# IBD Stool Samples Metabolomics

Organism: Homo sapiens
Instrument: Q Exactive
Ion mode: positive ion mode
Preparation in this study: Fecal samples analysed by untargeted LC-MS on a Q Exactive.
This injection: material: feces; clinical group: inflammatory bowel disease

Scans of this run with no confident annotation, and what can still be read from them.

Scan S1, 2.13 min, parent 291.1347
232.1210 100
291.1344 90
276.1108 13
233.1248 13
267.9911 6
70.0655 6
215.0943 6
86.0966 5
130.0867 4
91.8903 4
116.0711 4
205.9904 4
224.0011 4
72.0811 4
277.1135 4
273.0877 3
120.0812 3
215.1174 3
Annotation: Tentative composition C15H19N2O4+. Estimated probability 0.89.
Fragment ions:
  70.0655 C4H8N+
  72.0811 C4H10N+
  86.0966 C5H12N+
  116.0711 C5H10NO2+
  130.0867 C6H12NO2+
  232.1210 C13H16N2O2+•
  276.1108 C14H16N2O4+•
  291.1344 precursor

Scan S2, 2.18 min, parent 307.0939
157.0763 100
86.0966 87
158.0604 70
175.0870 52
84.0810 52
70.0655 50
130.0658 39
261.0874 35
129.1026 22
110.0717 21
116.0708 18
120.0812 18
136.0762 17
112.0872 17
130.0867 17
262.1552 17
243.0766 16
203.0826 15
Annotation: Likely formula C14H14N2O6 ([M+H]+, ion C14H15N2O6+). Estimated probability 0.72.
Fragment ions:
  70.0655 C4H8N+
  84.0810 C5H10N+
  116.0708 C5H10NO2+
  120.0812 C8H10N+
  130.0658 C9H8N+
  136.0762 C8H10NO+
  157.0763 C10H9N2+
  158.0604 C10H8NO+
  175.0870 C10H11N2O+
  203.0826 C11H11N2O2+
  243.0766 C13H11N2O3+ loss of CH2O2 + H2O
  261.0874 C13H13N2O4+ loss of CH2O2

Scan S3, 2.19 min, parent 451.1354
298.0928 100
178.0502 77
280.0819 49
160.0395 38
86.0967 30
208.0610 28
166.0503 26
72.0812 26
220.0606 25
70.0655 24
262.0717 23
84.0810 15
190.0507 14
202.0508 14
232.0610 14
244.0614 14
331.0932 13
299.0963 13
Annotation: Tentative composition C20H23N2O10+. Another ion of the same compound would help confirm this. Estimated probability 0.55.
Fragment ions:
  70.0655 C4H8N+
  72.0812 C4H10N+
  84.0810 C5H10N+
  86.0967 C5H12N+
  160.0395 C9H6NO2+
  166.0503 C8H8NO3+
  178.0502 C9H8NO3+
  190.0507 C10H8NO3+
  202.0508 C11H8NO3+
  208.0610 C10H10NO4+
  220.0606 C11H10NO4+
  232.0610 C12H10NO4+
  244.0614 C13H10NO4+
  262.0717 C13H12NO5+
  280.0819 C13H14NO6+
  298.0928 C13H16NO7+
  331.0932 C16H15N2O6+

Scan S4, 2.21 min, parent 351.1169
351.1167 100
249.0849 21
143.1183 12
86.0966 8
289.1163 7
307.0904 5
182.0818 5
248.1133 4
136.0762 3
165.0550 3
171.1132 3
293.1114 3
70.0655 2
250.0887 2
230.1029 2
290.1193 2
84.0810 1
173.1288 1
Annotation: Tentative composition C14H20N2NaO7+. This scan alone may not settle the call. Estimated probability 0.72.
Fragment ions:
  70.0655 C4H8N+
  84.0810 C5H10N+
  86.0966 C5H12N+
  136.0762 C8H10NO+
  143.1183 C7H15N2O+
  165.0550 C9H9O3+
  171.1132 C8H15N2O2+
  173.1288 C8H17N2O2+
  182.0818 C9H12NO3+
  230.1029 C10H16NO5+
  248.1133 C10H18NO6+
  249.0849 C10H14N2NaO4+
  289.1163 C13H18N2NaO4+ loss of CH2O3
  293.1114 C12H18N2NaO5+ loss of C2H2O2
  307.0904 C12H16N2NaO6+ loss of C2H4O
  351.1167 precursor
Possible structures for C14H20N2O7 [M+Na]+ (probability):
  COC1=C(NC(C(=O)O)C(C)O)CC(CO)=CC1=NCC(=O)O, p=0.29
  CC=C(NC1=C(OC)C(=NCC(=O)O)CC(O)(CO)C1)C(=O)O, p=0.09
  not listed, p=0.62

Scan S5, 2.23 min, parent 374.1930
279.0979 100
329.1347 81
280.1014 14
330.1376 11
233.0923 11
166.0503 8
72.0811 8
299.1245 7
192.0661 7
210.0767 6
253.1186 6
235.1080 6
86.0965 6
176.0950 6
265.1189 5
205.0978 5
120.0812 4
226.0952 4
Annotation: Neutral losses: C2H7N to 329.1347. Small ions: 86.0965 C5H12N+, 72.0811 C4H10N+. Formula: undetermined. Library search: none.

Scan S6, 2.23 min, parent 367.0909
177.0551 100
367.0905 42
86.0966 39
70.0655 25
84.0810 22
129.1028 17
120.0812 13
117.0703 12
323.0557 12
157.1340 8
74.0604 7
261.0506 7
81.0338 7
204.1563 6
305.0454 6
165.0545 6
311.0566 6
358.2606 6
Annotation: Tentative composition C14H20KN2O7+. Another ion of the same compound would help confirm this. Estimated probability 0.59.
Fragment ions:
  70.0655 C4H8N+
  74.0604 C3H8NO+
  81.0338 C5H5O+
  84.0810 C5H10N+
  86.0966 C5H12N+
  117.0703 C9H9+
  120.0812 C8H10N+
  129.1028 C6H13N2O+
  157.1340 C8H17N2O+
  165.0545 C9H9O3+
  177.0551 C10H9O3+
  367.0905 precursor

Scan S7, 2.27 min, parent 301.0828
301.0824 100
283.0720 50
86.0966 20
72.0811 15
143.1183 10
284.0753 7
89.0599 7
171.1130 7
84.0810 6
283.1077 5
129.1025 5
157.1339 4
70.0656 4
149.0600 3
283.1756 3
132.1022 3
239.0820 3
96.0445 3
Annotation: Likely formula C15H12N2O5 ([M+H]+, ion C15H13N2O5+).

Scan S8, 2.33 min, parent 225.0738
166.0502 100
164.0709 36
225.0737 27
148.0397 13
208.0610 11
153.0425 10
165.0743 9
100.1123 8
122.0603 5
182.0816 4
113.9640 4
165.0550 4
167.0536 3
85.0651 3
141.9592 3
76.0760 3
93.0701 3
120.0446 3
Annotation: Small ions: 122.0603 C7H8NO+. Formula: undetermined. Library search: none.
